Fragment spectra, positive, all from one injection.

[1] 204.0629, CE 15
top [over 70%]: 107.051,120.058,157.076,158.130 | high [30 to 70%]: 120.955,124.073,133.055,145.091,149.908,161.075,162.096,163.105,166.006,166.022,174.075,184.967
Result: Ion formula probably C9H11NNaO3+. This ion alone may not settle the call. Some main peaks are unassigned, so the spectrum may be mixed. The spectrum may be mixed. RT = 78 s

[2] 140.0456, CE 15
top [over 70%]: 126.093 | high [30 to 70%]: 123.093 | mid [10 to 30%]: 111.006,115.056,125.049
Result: Ion formula probably C5H6N3O2+. Possibly formed in the source. Some main peaks are unassigned, so the spectrum may be mixed. RT = 117 s

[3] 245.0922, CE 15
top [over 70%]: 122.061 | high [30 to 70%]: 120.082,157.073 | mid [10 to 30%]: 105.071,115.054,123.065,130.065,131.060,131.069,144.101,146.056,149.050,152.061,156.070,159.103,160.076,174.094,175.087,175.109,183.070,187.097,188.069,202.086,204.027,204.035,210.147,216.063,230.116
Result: Ion formula probably C13H13N2O3+. This ion alone may not settle the call. RT = 135 s

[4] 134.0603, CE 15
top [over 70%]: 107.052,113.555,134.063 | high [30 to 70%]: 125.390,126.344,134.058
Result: The ion is C8H8NO+. This ion alone may not settle the call. Some main peaks are unassigned, so the spectrum may be mixed. RT = 194 s

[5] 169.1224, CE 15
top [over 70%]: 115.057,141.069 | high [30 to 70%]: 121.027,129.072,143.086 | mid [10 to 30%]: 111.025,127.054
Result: Ion formula probably C10H17O2+. Some main peaks are unassigned, so the spectrum may be mixed. RT = 203 s

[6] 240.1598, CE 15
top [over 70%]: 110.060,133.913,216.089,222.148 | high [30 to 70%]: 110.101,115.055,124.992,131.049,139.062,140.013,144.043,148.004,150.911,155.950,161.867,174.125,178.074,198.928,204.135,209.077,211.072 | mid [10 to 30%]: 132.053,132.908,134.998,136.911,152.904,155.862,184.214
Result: Ion formula probably C13H22NO3+. Some main peaks are unassigned, so the spectrum may be mixed. RT = 217 s

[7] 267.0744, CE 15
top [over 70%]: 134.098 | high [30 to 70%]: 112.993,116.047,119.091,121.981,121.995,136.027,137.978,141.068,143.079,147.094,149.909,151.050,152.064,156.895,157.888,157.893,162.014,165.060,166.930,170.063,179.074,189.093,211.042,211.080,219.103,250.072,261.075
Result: Ion formula probably C13H12N2NaO3+. This scan alone may not settle the call. Some main peaks are unassigned, so the spectrum may be mixed. RT = 226 s

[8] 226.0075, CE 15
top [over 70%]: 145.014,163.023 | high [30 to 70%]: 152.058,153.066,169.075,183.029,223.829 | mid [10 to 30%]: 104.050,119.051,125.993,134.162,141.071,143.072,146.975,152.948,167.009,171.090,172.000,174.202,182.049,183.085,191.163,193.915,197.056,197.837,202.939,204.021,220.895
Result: Unknown. RT = 249 s

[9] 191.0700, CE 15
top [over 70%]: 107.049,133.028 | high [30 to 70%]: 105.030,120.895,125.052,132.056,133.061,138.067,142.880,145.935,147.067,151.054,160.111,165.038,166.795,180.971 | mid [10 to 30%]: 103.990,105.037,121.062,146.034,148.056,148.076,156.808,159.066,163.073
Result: Ion formula probably C11H11O3+. Some main peaks are unassigned, so the spectrum may be mixed. RT = 320 s

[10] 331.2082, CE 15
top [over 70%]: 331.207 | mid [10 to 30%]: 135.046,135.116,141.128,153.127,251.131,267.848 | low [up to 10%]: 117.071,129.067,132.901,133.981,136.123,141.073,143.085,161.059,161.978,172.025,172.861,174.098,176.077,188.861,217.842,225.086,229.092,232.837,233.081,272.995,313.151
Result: By mass alone: 141.128 C9H17O+, 117.071 C9H9+. RT = 332 s

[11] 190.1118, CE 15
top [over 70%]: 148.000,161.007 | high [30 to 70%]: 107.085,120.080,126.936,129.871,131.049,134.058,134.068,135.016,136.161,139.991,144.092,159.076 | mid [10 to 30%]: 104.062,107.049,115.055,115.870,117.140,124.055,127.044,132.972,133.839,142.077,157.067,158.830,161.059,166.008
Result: By mass alone: 115.055 C9H7+. RT = 361 s

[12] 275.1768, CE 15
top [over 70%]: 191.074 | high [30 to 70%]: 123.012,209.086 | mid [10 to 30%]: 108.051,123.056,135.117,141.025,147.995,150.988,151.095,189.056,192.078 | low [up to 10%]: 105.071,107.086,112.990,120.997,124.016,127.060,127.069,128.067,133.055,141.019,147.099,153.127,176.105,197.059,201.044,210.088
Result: By mass alone: 135.117 C10H15+, 107.086 C8H11+, 105.071 C8H9+. RT = 362 s

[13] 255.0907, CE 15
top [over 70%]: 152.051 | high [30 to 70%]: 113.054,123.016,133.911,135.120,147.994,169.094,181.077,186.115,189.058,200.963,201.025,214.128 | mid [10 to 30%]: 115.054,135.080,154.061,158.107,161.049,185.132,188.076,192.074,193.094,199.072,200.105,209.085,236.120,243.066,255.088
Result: Losses from the precursor: CH2O2 to 209.085. By mass alone: 115.054 C9H7+. RT = 362 s

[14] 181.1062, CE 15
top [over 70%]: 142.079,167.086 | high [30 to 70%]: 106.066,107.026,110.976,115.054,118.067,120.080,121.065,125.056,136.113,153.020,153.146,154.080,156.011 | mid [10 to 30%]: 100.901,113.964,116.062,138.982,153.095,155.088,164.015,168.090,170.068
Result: No annotation. RT = 363 s

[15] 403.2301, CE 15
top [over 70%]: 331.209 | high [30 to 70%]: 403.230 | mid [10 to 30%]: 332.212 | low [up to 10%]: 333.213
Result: Ion C18H36NaO8+, likely [M+Na]+ of C18H36O8; structure open. Confidence 0.85. RT = 393 s.
Possible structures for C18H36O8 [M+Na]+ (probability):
- 0.30 CC(O)COC(C)COC(C)COC(C)COC(C)COCCC(=O)O
- 0.12 CCC(C)COCCOCCOCCOCCOCCOCCC(=O)O
- 0.03 CC(O)COC(C)COC(C)COC(C)COC(C)COC(C)C(=O)O (in silico)
- 0.55 not listed

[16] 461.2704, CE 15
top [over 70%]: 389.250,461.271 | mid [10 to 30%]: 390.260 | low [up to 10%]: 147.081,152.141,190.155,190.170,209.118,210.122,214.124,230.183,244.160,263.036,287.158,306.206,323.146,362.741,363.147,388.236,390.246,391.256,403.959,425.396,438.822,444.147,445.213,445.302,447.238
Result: Ion C21H42NaO9+, likely [M+Na]+ of C21H42O9; structure open. This scan alone may not settle the call. Confidence 0.73. RT = 419 s.
Possible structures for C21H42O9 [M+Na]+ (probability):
- 0.17 CC(O)COC(C)COC(C)COC(C)COC(C)COC(C)COCCC(=O)O
- 0.08 CC(O)COC(C)COC(C)COC(C)COC(C)COC(C)COC(C)C(=O)O (in silico)
- 0.75 not listed
Peak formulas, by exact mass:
- 209.118: C12H17O3+
- 389.250: C18H38NaO7+ (loss of C3H4O2)
- 461.271: C21H42NaO9+ (precursor)

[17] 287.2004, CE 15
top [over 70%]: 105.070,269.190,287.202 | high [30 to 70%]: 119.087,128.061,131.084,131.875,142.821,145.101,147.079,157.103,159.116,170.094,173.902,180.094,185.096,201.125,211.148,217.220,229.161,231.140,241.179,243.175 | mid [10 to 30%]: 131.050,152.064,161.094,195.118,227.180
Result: The ion is C19H27O2+. RT = 434 s

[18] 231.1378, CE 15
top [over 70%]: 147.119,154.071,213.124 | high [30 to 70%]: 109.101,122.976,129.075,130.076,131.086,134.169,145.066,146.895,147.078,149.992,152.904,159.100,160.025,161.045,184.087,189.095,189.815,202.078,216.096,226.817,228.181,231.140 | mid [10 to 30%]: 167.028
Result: Ion formula probably C15H19O2+. Some main peaks are unassigned, so the spectrum may be mixed. RT = 442 s

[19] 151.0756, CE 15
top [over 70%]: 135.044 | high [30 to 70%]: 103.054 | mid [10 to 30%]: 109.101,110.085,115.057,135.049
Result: Ion formula probably C9H11O2+. Confidence 0.86. The spectrum may be mixed. RT = 460 s.
Possible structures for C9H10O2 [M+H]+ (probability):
- 0.08 4-vinyl-3-methoxyphenol, C=Cc1ccc(O)cc1OC
- 0.04 1-methoxy-1,4-dihydro-2-benzofuran, COC1OC=C2CC=CC=C21
- 0.03 4-prop-1-en-2-ylbenzene-1,2-diol, C=C(C)c1ccc(O)c(O)c1 (in silico)
- 0.85 not listed
Peak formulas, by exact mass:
- 103.054: C8H7+ (loss of CH4O2)
- 135.044: C8H7O2+ (loss of CH4)

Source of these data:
Acquired on: Waters SYNAPT G2-S
